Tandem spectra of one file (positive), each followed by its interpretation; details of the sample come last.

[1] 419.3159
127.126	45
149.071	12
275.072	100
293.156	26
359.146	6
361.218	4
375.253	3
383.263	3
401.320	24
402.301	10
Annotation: Best ion formula, uncertain: C26H43O4+. This scan alone may not settle the call. Much of the strong signal is not assigned to this ion. tR 76.3 min.

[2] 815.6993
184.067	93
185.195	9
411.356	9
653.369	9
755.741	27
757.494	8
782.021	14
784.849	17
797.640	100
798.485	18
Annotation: Best ion formula, uncertain: C47H96N2O6P+. tR 76.3 min.

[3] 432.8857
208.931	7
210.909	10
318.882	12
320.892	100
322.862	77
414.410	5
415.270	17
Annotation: Likely inorganic or metal-containing ion. This scan alone may not settle the call. tR 76.4 min.

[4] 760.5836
183.992	100	C7H5O4P+•
281.136	7
503.178	5
504.271	5
505.173	6
547.364	11
700.732	4
702.615	6
742.517	17
743.543	16
Annotation: Best ion formula, uncertain: C42H83NO8P+. tR 76.4 min.

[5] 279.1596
95.086	35	C7H11+
109.101	34	C8H13+
121.101	18	C9H13+
123.117	20	C9H15+
149.023	100	C8H5O3+
201.046	41
205.969	15
219.056	30
261.160	20
261.200	18
Annotation: C16H23O4+; most likely C16H22O4 as [M+H]+. No structure assigned. tR 76.4 min.
Candidates for C16H22O4 [M+H]+, with the chance of each: Dibutyl phthalate, CCCCOC(=O)c1ccccc1C(=O)OCCCC 0.30; Diisobutyl phthalate, CC(C)COC(=O)c1ccccc1C(=O)OCC(C)C 0.07; none of these 0.63

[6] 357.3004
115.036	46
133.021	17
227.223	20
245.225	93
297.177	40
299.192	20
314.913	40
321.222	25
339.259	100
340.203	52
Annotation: Best ion formula, uncertain: C21H41O4+. This scan alone may not settle the call. Much of the strong signal is not assigned to this ion. tR 76.5 min.

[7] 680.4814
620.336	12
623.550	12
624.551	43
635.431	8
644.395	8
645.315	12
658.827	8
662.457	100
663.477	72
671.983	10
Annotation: Best ion formula, uncertain: C42H67NO4P+. This ion alone may not settle the call. tR 76.6 min.

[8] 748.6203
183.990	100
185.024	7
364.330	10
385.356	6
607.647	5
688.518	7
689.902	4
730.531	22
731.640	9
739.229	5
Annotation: Best ion formula, uncertain: C42H87NO7P+. This scan alone may not settle the call. Much of the strong signal is not assigned to this ion. tR 76.6 min.

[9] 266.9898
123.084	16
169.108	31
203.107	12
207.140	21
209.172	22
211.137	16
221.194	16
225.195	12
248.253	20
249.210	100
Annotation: Likely inorganic or metal-containing ion. This scan alone may not settle the call. tR 76.6 min.

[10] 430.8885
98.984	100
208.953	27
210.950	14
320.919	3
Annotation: Likely inorganic or metal-containing ion. tR 76.6 min.

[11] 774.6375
184.000	100	C3H7NO6P+
185.055	5
615.601	2
714.761	4
730.626	2
731.832	3
756.535	9
757.473	6
Annotation: Likely the lipid PC O-36:1 (C44H88NO7P, [M+H]+). This scan alone may not settle the call. tR 76.8 min.

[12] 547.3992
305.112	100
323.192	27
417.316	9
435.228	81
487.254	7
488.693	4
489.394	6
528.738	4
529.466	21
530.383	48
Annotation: Composition C33H55O6+; not identified further. This scan alone may not settle the call. Much of the strong signal is not assigned to this ion. tR 76.9 min.

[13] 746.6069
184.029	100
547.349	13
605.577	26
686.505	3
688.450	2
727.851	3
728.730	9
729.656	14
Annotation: Best ion formula, uncertain: C42H85NO7P+. tR 76.9 min.

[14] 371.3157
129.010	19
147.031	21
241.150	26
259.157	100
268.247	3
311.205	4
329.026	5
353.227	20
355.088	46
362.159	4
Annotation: Composition C22H43O4+; not identified further. This scan alone may not settle the call. Much of the strong signal is not assigned to this ion. tR 77.1 min.

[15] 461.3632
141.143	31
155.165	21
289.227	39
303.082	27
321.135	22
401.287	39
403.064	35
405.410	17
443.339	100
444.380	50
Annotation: Best ion formula, uncertain: C29H49O4+. This scan alone may not settle the call. Much of the strong signal is not assigned to this ion. tR 77.2 min.

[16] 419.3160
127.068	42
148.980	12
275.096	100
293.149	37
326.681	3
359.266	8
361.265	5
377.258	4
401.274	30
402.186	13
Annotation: Composition C26H43O4+; not identified further. This scan alone may not settle the call. Much of the strong signal is not assigned to this ion. tR 77.4 min.

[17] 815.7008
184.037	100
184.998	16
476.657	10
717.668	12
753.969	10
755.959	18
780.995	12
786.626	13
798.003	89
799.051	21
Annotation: A weak lead: SM 42:1;O2, C47H95N2O6P, [M+H]+. tR 77.4 min.

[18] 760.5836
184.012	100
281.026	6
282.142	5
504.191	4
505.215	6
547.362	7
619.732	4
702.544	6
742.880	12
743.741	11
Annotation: Best ion formula, uncertain: C42H83NO8P+. This scan alone may not settle the call. tR 77.5 min.

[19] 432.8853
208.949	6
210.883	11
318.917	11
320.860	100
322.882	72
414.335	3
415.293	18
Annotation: Likely inorganic or metal-containing ion. tR 77.5 min.

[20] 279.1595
95.086	33	C7H11+
121.101	17	C9H13+
123.080	26	C8H11O+
137.097	17	C9H13O+
149.023	100	C8H5O3+
201.046	70
205.973	19
219.055	40
222.976	19
261.162	21
Annotation: C16H23O4+; most likely C16H22O4 as [M+H]+. No structure assigned. tR 77.5 min.

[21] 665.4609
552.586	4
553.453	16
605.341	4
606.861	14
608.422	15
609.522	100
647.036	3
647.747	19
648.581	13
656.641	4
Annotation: Best ion formula, uncertain: C42H64O4P+. What was isolated is the M+2 isotope of that ion. tR 77.6 min.

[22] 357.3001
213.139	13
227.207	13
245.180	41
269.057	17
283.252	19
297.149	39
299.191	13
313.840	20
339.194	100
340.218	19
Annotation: Best ion formula, uncertain: C21H41O4+. This scan alone may not settle the call. Much of the strong signal is not assigned to this ion. tR 77.6 min.

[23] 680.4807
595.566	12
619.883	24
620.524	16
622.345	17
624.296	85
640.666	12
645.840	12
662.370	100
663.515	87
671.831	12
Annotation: Best ion formula, uncertain: C42H67NO4P+. This ion alone may not settle the call. Much of the strong signal is not assigned to this ion. tR 77.7 min.

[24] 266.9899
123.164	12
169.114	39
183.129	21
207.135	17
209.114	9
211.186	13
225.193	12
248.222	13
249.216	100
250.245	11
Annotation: Likely inorganic or metal-containing ion. This scan alone may not settle the call. tR 77.7 min.

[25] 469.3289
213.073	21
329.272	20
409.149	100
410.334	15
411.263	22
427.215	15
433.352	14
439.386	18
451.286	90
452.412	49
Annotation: Best ion formula, uncertain: C28H46NaO4+. This scan alone may not settle the call. tR 77.8 min.

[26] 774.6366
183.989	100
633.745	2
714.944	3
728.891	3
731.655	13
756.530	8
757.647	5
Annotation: Best ion formula, uncertain: C44H89NO7P+. This scan alone may not settle the call. tR 77.9 min.

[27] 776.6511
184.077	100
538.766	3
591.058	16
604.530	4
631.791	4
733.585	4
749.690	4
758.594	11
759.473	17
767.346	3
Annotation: Best ion formula, uncertain: C44H91NO7P+. tR 77.9 min.

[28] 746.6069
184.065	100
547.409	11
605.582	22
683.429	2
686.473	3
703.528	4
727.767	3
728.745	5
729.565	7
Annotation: Best ion formula, uncertain: C42H85NO7P+. tR 78.0 min.

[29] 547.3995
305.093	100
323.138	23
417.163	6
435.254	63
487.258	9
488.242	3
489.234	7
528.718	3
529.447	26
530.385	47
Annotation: Composition C33H55O6+; not identified further. This scan alone may not settle the call. Much of the strong signal is not assigned to this ion. tR 78.0 min.

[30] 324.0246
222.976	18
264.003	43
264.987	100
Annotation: Likely inorganic or metal-containing ion. This scan alone may not settle the call. tR 78.0 min.

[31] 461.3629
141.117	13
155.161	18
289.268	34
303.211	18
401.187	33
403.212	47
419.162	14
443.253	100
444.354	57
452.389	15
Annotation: Best ion formula, uncertain: C29H49O4+. This scan alone may not settle the call. tR 78.3 min.

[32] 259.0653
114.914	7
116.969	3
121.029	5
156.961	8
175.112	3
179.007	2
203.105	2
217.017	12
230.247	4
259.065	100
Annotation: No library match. No formula scored well. Neutral losses: C3H6 to 217.017. tR 78.3 min.

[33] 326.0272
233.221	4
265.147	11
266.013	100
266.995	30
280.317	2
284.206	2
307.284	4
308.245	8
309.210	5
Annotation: Likely inorganic or metal-containing ion. This scan alone may not settle the call. tR 78.4 min.

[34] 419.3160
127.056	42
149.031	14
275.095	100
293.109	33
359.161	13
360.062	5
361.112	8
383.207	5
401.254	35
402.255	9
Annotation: Best ion formula, uncertain: C26H43O4+. This scan alone may not settle the call. Much of the strong signal is not assigned to this ion. tR 78.4 min.

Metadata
Source: Homo sapiens
Mass spectrometer: LTQ Orbitrap Velos
Run details: strain: Calu-3; method: lipidomics LC-MS/MS, positive mode, C18 column, LTQ Orbitrap Velos; treatment: pandemic H1N1 influenza virus (Cal04); extract: MPLEx chloroform/methanol, organic phase (lipids); time: 0 h; material: cultured lung cells, lipid extract
Project: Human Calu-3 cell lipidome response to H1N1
